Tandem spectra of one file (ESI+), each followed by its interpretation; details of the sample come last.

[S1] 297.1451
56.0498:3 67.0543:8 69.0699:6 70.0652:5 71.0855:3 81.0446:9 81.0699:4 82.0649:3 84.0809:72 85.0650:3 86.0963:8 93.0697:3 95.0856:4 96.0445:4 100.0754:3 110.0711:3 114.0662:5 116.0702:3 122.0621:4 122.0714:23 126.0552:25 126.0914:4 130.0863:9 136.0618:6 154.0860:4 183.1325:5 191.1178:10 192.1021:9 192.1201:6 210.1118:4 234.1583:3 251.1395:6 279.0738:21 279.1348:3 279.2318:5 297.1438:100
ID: C14H21N2O5+; most likely C14H20N2O5 as [M+H]+. No structure assigned. Likely class: Carboxylic acids and derivatives. (p = 0.88). Elutes at 3.0 min.
Assigned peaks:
297.1438 C14H21N2O5+ (precursor)
279.1348 C14H19N2O4+ (H2O lost)
251.1395 C13H19N2O3+ (CH2O2 lost)
210.1118 C11H16NO3+ (C3H5NO2 lost)
192.1021 C11H14NO2+
191.1178 C11H15N2O+
154.0860 C8H12NO2+
130.0863 C6H12NO2+
126.0914 C7H12NO+
126.0552 C6H8NO2+
116.0702 C5H10NO2+
100.0754 C5H10NO+
96.0445 C5H6NO+
95.0856 C7H11+
93.0697 C7H9+
86.0963 C5H12N+
85.0650 C5H9O+
84.0809 C5H10N+
82.0649 C5H8N+
81.0699 C6H9+
81.0446 C4H5N2+
71.0855 C5H11+
70.0652 C4H8N+
69.0699 C5H9+
67.0543 C5H7+
56.0498 C3H6N+
Structure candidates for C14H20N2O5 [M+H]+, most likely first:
CC(=O)NC(CCCCn1ccc(=O)c(O)c1C)C(=O)O (in silico) (0.10)
CC(=O)NC(CCCCn1cc(O)c(=O)cc1C)C(=O)O (in silico) (0.07)
something else (0.83)

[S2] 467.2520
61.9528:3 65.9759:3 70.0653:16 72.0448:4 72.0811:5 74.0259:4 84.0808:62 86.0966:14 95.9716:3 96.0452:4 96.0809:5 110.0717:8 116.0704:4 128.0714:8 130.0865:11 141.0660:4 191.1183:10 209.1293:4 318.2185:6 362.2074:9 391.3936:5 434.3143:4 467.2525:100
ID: Low-mass fragments fit 141.0660 C6H9N2O2+, 130.0865 C6H12NO2+, 128.0714 C6H10NO2+, 116.0704 C5H10NO2+, 110.0717 C5H8N3+, 96.0809 C6H10N+, 86.0966 C5H12N+, 84.0808 C5H10N+, 72.0811 C4H10N+, 72.0448 C3H6NO+, 70.0653 C4H8N+. Possible markers: 86.0966 (leucine or isoleucine immonium), 84.0808 (lysine or pipecolate immonium), 70.0653 (proline immonium). Elutes at 3.0 min.

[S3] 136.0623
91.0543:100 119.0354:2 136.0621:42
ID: Best ion formula, uncertain: C5H6N5+. Some main peaks are unassigned, so the spectrum may be mixed. Elutes at 3.0 min.

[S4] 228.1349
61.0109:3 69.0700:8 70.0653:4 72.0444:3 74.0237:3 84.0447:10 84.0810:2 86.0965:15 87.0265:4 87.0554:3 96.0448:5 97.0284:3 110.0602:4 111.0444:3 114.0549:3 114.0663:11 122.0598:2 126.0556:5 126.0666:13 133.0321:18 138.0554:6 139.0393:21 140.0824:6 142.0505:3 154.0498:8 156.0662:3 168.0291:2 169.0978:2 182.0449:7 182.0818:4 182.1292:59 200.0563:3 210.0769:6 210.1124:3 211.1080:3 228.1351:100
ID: C10H18N3O3+; most likely C10H17N3O3 as [M+H]+. No structure assigned. (p = 0.77). Elutes at 3.0 min.
Assigned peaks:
228.1351 C10H18N3O3+ (precursor)
211.1080 C10H15N2O3+ (NH3 lost)
182.1292 C9H16N3O+ (CH2O2 lost)
182.0818 C9H12NO3+ (CH6N2 lost)
156.0662 C7H10NO3+ (C3H8N2 lost)
154.0498 C7H8NO3+ (C3H10N2 lost)
142.0505 C6H8NO3+ (C4H10N2 lost)
140.0824 C6H10N3O+ (C4H8O2 lost)
139.0393 C7H7O3+ (C3H11N3 lost)
138.0554 C7H8NO2+ (C3H10N2O lost)
126.0666 C5H8N3O+
126.0556 C6H8NO2+
114.0663 C4H8N3O+
114.0549 C5H8NO2+
111.0444 C6H7O2+
110.0602 C6H8NO+
97.0284 C5H5O2+
96.0448 C5H6NO+
87.0554 C3H7N2O+
86.0965 C5H12N+
84.0447 C4H6NO+
74.0237 C2H4NO2+
72.0444 C3H6NO+
70.0653 C4H8N+
69.0700 C5H9+

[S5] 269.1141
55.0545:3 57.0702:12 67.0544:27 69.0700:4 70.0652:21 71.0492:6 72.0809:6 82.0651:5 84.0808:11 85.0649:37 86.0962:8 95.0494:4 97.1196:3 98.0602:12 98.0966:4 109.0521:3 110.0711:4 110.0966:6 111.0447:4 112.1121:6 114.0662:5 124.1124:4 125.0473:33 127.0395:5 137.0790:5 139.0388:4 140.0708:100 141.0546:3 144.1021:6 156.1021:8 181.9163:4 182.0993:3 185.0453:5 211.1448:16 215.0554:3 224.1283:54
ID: C12H17N2O5+; most likely C12H16N2O5 as [M+H]+. No structure assigned. This scan alone may not settle the call. (p = 0.71). Elutes at 3.0 min.
Assigned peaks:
185.0453 C8H9O5+ (C4H8N2 lost)
156.1021 C8H14NO2+
144.1021 C7H14NO2+
140.0708 C7H10NO2+
127.0395 C6H7O3+
125.0473 C6H7NO2+•
112.1121 C7H14N+
111.0447 C6H7O2+
110.0966 C7H12N+
98.0602 C5H8NO+
95.0494 C6H7O+
86.0962 C5H12N+
85.0649 C5H9O+
84.0808 C5H10N+
82.0651 C5H8N+
72.0809 C4H10N+
71.0492 C4H7O+
70.0652 C4H8N+
69.0700 C5H9+
67.0544 C5H7+
57.0702 C4H9+

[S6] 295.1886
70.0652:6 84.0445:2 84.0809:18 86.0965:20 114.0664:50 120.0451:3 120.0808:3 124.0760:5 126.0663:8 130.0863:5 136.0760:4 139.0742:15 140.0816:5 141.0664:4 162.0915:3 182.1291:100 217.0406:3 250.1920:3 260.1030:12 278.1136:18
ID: Low-mass fragments fit 140.0816 C6H10N3O+, 130.0863 C6H12NO2+, 126.0663 C5H8N3O+, 114.0664 C4H8N3O+, 86.0965 C5H12N+, 84.0809 C5H10N+, 70.0652 C4H8N+. Possible markers: 86.0965 (leucine or isoleucine immonium), 84.0809 (lysine or pipecolate immonium). Candidate ion formulas, none certain: C13H23N6O2+ (score 0.11, explains 83%). Elutes at 3.1 min.

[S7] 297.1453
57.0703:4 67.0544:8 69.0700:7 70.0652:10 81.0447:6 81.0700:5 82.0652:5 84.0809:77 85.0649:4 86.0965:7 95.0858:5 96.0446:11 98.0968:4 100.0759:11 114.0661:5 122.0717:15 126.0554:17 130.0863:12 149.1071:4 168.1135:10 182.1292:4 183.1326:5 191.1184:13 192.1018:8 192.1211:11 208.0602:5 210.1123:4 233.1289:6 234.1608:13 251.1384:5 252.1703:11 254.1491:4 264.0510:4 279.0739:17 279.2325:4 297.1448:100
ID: C14H21N2O5+; most likely C14H20N2O5 as [M+H]+. No structure assigned. Likely class: Carboxylic acids and derivatives. This scan alone may not settle the call. (p = 0.91). Elutes at 3.1 min.
Assigned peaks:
297.1448 C14H21N2O5+ (precursor)
251.1384 C13H19N2O3+ (CH2O2 lost)
233.1289 C13H17N2O2+ (CH2O2 + H2O lost)
210.1123 C11H16NO3+ (C3H5NO2 lost)
208.0602 C10H10NO4+ (C4H11NO lost)
192.1018 C11H14NO2+
191.1184 C11H15N2O+
149.1071 C9H13N2+
130.0863 C6H12NO2+
126.0554 C6H8NO2+
100.0759 C5H10NO+
98.0968 C6H12N+
96.0446 C5H6NO+
95.0858 C7H11+
86.0965 C5H12N+
85.0649 C5H9O+
84.0809 C5H10N+
82.0652 C5H8N+
81.0700 C6H9+
81.0447 C4H5N2+
70.0652 C4H8N+
69.0700 C5H9+
67.0544 C5H7+
57.0703 C4H9+

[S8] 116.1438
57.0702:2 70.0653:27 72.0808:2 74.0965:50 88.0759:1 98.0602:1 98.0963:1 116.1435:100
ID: C7H18N+; most likely C7H17N as [M+H]+. No structure assigned. (p = 0.88). Elutes at 3.1 min.
Assigned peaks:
116.1435 C7H18N+ (precursor)
74.0965 C4H12N+ (C3H6 lost)

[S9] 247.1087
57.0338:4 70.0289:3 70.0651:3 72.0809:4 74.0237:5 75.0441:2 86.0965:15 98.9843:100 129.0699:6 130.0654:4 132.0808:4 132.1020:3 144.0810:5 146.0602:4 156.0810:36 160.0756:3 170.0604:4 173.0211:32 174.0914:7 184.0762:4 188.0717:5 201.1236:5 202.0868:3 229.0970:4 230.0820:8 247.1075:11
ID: C13H15N2O3+; most likely C13H14N2O3 as [M+H]+. No structure assigned. Some main peaks are unassigned, so the spectrum may be mixed. Elutes at 3.1 min.

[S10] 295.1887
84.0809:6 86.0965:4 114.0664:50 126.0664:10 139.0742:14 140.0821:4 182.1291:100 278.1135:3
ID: Low-mass fragments fit 126.0664 C5H8N3O+, 114.0664 C4H8N3O+, 84.0809 C5H10N+. Candidate ion formulas, none certain: C13H23N6O2+ (score 0.22, explains 93%). Elutes at 3.1 min.

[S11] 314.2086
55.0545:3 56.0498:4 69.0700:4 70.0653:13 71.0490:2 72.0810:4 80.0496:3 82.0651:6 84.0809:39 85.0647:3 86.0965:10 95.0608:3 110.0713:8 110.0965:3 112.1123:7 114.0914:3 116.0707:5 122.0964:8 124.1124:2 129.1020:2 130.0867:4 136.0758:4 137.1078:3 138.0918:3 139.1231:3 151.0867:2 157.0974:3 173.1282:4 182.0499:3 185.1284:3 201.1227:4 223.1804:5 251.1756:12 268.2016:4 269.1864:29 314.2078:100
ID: Best ion formula, uncertain: C15H28N3O4+. The call may need more than this one scan. (p = 0.77). Elutes at 3.1 min.
Assigned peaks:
314.2078 C15H28N3O4+ (precursor)
269.1864 C14H25N2O3+ (CH3NO lost)
268.2016 C14H26N3O2+ (CH2O2 lost)
251.1756 C14H23N2O2+ (CH5NO2 lost)
223.1804 C13H23N2O+ (C2H5NO3 lost)
201.1227 C9H17N2O3+
185.1284 C9H17N2O2+
173.1282 C8H17N2O2+
157.0974 C7H13N2O2+
151.0867 C8H11N2O+
139.1231 C8H15N2+
138.0918 C8H12NO+
137.1078 C8H13N2+
136.0758 C8H10NO+
130.0867 C6H12NO2+
129.1020 C6H13N2O+
124.1124 C8H14N+
122.0964 C8H12N+
116.0707 C5H10NO2+
114.0914 C6H12NO+
112.1123 C7H14N+
110.0965 C7H12N+
110.0713 C5H8N3+
95.0608 C5H7N2+
86.0965 C5H12N+
85.0647 C5H9O+
84.0809 C5H10N+
82.0651 C5H8N+
80.0496 C5H6N+
72.0810 C4H10N+
71.0490 C4H7O+
70.0653 C4H8N+
69.0700 C5H9+
56.0498 C3H6N+
55.0545 C4H7+
Structure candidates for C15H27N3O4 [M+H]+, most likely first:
Val-Val-Pro, CC(C)C(N)C(=O)NC(C(=O)N1CCCC1C(=O)O)C(C)C (0.32)
something else (0.68)

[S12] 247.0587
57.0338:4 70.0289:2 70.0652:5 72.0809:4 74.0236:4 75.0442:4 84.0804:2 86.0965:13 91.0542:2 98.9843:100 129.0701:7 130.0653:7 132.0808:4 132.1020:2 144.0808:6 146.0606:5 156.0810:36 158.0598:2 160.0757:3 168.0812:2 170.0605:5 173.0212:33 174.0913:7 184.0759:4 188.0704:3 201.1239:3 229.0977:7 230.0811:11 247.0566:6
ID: Low-mass fragments fit 129.0701 C10H9+, 86.0965 C5H12N+, 70.0652 C4H8N+. Elutes at 3.1 min.

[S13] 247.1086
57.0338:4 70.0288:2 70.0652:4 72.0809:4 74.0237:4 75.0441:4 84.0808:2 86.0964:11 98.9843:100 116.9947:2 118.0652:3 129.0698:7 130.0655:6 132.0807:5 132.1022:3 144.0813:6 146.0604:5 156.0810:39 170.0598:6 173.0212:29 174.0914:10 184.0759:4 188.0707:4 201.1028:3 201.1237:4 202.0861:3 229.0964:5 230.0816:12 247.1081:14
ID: C13H15N2O3+; most likely C13H14N2O3 as [M+H]+. No structure assigned. Some main peaks are unassigned, so the spectrum may be mixed. Elutes at 3.2 min.

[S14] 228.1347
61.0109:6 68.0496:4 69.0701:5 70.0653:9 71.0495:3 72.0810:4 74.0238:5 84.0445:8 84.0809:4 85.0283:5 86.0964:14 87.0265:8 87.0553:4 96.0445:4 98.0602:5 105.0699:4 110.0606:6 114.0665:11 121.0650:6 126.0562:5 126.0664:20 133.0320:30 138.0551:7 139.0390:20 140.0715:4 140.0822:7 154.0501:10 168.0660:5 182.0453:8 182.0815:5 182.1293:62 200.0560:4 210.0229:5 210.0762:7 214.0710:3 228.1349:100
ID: C10H18N3O3+; most likely C10H17N3O3 as [M+H]+. No structure assigned. Likely class: Carboxylic acids and derivatives. (p = 0.77). Elutes at 3.2 min.
Assigned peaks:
228.1349 C10H18N3O3+ (precursor)
182.1293 C9H16N3O+ (CH2O2 lost)
182.0815 C9H12NO3+ (CH6N2 lost)
168.0660 C8H10NO3+ (C2H8N2 lost)
154.0501 C7H8NO3+ (C3H10N2 lost)
140.0822 C6H10N3O+ (C4H8O2 lost)
140.0715 C7H10NO2+ (C3H8N2O lost)
139.0390 C7H7O3+ (C3H11N3 lost)
138.0551 C7H8NO2+ (C3H10N2O lost)
126.0664 C5H8N3O+
121.0650 C8H9O+
114.0665 C4H8N3O+
110.0606 C6H8NO+
105.0699 C8H9+
98.0602 C5H8NO+
96.0445 C5H6NO+
87.0553 C3H7N2O+
86.0964 C5H12N+
85.0283 C4H5O2+
84.0809 C5H10N+
84.0445 C4H6NO+
74.0238 C2H4NO2+
72.0810 C4H10N+
71.0495 C4H7O+
70.0653 C4H8N+
69.0701 C5H9+
68.0496 C4H6N+

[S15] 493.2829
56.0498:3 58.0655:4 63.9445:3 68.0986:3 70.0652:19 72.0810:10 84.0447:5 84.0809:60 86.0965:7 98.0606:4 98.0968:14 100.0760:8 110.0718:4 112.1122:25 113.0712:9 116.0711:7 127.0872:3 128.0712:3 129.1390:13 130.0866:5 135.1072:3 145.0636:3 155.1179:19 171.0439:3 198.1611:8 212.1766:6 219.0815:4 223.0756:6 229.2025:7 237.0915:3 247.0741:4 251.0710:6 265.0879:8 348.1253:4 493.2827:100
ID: [M+H]+ of C28H36N4O4; a weak lead is O=C1CC2NCCCNCCCCN(CCCN1)C(=O)C1c3c(cccc32)OC1c1ccc(O)cc1 or something close to it. (p = 0.51). Elutes at 3.2 min.
Assigned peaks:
493.2827 C28H37N4O4+ (precursor)
265.0879 C20H11N+•
251.0710 C16H11O3+
237.0915 C16H13O2+
229.2025 C11H25N4O+
223.0756 C15H11O2+
219.0815 C16H11O+
212.1766 C11H22N3O+
198.1611 C10H20N3O+
171.0439 C11H7O2+
155.1179 C8H15N2O+
130.0866 C6H12NO2+
129.1390 C7H17N2+
128.0712 C6H10NO2+
127.0872 C6H11N2O+
116.0711 C5H10NO2+
113.0712 C5H9N2O+
112.1122 C7H14N+
110.0718 C5H8N3+
100.0760 C5H10NO+
98.0968 C6H12N+
98.0606 C5H8NO+
86.0965 C5H12N+
84.0809 C5H10N+
84.0447 C4H6NO+
72.0810 C4H10N+
70.0652 C4H8N+
58.0655 C3H8N+
56.0498 C3H6N+
Structure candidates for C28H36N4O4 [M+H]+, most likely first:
O=C1C2c3cc(ccc3OC2c2ccc(O)cc2)C2CC(O)=NCCCN1CCCCNCCCN2 (0.30)
O=C1CC2NCCCNCCCCN(CCCN1)C(=O)C1c3c(cccc32)OC1c1ccc(O)cc1 (0.18)
O=C1CC2NCCCNCCCCN(CCCN1)C(=O)C=Cc1ccc(O)c(c1)Oc1ccc2cc1 (0.08)
something else (0.44)

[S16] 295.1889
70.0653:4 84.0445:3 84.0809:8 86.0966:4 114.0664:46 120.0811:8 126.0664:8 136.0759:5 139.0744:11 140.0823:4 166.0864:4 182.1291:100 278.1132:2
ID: Low-mass fragments fit 126.0664 C5H8N3O+, 120.0811 C8H10N+, 114.0664 C4H8N3O+, 84.0809 C5H10N+. Elutes at 3.2 min.

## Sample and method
Species: Mus musculus
Instrument: Q Exactive
This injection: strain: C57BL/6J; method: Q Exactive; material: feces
Study: Hyperglycemic Gut Antibiotic Resilience
